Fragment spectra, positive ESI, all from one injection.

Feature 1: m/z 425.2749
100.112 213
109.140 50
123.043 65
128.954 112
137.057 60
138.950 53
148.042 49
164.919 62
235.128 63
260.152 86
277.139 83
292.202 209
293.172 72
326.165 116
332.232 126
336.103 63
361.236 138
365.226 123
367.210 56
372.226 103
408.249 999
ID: Losses from the precursor: NH3 to 408.249. Formula candidates: C21H37N4O5+, score 0.82. Under C21H37N4O5+: fragments: 408.249 C21H34N3O5+, 332.232 C19H30N3O2+, 292.202 C16H26N3O2+, 235.128 C9H19N2O5+, 137.057 C3H9N2O4+, 100.112 C6H14N+. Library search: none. Retention time: 405 s.

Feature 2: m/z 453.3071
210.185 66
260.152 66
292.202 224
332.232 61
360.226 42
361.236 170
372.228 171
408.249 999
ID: Losses from the precursor: C2H7N to 408.249. Formula candidates: C23H41N4O5+, score 0.28. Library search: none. Retention time: 407 s.

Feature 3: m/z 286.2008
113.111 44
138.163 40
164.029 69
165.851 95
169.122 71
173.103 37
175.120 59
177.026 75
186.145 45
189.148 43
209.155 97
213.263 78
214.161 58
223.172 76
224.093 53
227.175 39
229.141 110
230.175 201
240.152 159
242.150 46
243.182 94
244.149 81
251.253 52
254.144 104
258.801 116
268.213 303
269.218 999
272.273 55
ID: Best ion formula, uncertain: C15H28NO4+. Some main peaks are unassigned, so the spectrum may be mixed. Retention time: 561 s.

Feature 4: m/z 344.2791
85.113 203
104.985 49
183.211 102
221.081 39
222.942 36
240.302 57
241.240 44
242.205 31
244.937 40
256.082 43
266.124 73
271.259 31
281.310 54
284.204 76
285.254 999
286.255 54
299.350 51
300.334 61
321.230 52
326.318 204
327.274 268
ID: Best ion formula, uncertain: C19H38NO4+. Some main peaks are unassigned, so the spectrum may be mixed. Retention time: 571 s.

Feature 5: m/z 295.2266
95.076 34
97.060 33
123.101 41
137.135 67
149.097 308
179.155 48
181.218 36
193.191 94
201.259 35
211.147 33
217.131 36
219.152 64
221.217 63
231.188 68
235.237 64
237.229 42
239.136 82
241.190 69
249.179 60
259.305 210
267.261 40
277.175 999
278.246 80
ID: Composition C18H31O3+; not identified further. A better scan would help confirm this. Some main peaks are unassigned, so the spectrum may be mixed. Retention time: 586 s.

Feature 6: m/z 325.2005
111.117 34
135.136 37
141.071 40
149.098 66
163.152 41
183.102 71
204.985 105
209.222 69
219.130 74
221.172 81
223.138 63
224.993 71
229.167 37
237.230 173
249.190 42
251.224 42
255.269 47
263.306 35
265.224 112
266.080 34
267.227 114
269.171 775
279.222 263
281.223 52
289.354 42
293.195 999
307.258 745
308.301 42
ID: Best ion formula, uncertain: C18H29O5+. A better scan would help confirm this. Some main peaks are unassigned, so the spectrum may be mixed. Retention time: 649 s.

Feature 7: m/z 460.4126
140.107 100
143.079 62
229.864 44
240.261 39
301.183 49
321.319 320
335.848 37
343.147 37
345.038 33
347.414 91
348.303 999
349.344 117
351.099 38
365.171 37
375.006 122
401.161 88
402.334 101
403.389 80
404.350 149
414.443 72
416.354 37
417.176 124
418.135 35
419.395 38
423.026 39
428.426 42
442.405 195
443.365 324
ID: Losses from the precursor: C4H8 to 404.350. By mass alone: 140.107 C8H14NO+. Formula: undetermined. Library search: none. Retention time: 713 s.

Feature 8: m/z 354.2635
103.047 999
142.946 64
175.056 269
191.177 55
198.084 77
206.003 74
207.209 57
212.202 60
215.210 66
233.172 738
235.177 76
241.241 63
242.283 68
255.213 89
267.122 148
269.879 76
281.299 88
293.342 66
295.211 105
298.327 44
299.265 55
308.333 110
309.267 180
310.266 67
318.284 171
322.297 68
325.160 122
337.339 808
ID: Best ion formula, uncertain: C20H36NO4+. Some main peaks are unassigned, so the spectrum may be mixed. Retention time: 736 s.

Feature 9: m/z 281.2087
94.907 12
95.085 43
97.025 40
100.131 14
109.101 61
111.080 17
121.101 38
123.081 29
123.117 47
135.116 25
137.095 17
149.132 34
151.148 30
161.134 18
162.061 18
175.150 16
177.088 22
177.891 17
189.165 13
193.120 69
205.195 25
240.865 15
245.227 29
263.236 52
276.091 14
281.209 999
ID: By mass alone: 135.116 C10H15+. Formula: undetermined. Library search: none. Retention time: 784 s.

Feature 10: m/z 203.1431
107.049 6 C7H7O+ (loss of C7H12)
128.953 62
133.065 32 C9H9O+ (loss of C5H10)
133.101 6 C10H13+ (loss of C4H6O)
135.081 28 C9H11O+ (loss of C5H8)
147.080 21 C10H11O+ (loss of C4H8)
161.096 47 C11H13O+ (loss of C3H6)
175.075 13
175.112 81 C12H15O+ (loss of C2H4)
185.132 7 C14H17+ (loss of H2O)
203.143 999 precursor
ID: Best ion formula, uncertain: C14H19O+. Estimated probability 0.85. Retention time: 794 s.

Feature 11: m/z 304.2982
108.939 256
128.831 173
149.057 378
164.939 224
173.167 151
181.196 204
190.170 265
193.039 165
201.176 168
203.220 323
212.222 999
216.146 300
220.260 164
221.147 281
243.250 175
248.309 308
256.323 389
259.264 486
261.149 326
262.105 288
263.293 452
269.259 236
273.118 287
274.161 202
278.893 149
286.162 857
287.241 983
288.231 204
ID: Best ion formula, uncertain: C21H38N+. A better scan would help confirm this. Retention time: 803 s.

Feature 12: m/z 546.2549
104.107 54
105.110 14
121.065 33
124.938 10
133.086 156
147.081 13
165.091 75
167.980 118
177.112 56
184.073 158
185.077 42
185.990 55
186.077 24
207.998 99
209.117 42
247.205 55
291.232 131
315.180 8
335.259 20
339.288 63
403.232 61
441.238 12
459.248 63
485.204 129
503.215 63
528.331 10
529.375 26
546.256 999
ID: By mass alone: 133.086 C6H13O3+, 121.065 C8H9O+, 104.107 C5H14NO+. Possible markers: 133.086 (polyethylene glycol unit), 104.107 (choline). Formula: undetermined. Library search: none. Retention time: 961 s.

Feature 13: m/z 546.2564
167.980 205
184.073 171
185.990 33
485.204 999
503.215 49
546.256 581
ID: Formula candidates: C29H37N3NaO6+, score 0.19. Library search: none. Retention time: 1020 s.

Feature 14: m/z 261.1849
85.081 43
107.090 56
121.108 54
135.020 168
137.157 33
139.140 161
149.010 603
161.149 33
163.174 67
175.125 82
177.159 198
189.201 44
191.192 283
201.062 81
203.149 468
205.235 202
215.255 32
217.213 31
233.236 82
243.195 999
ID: Composition C17H25O2+; not identified further. A better scan would help confirm this. Some main peaks are unassigned, so the spectrum may be mixed. Retention time: 1037 s.

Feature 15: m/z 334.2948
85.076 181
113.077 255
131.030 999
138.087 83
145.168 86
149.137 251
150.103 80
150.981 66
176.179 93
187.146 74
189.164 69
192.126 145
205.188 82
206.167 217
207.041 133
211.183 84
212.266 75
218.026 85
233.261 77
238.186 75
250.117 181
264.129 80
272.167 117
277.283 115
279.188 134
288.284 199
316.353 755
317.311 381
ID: By mass alone: 150.103 C8H12N3+, 85.076 C4H9N2+. Formula: undetermined. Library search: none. Retention time: 1082 s.

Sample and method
Organism: Homo sapiens
Acquired on: LTQ Orbitrap Velos
Preparation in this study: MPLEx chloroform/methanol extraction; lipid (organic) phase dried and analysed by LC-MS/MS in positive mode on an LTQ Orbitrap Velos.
Material: Calu-3 2B4 cells
Time: 0 hours
Treatment: mock infection
Method: lipidomics, positive mode
Dataset: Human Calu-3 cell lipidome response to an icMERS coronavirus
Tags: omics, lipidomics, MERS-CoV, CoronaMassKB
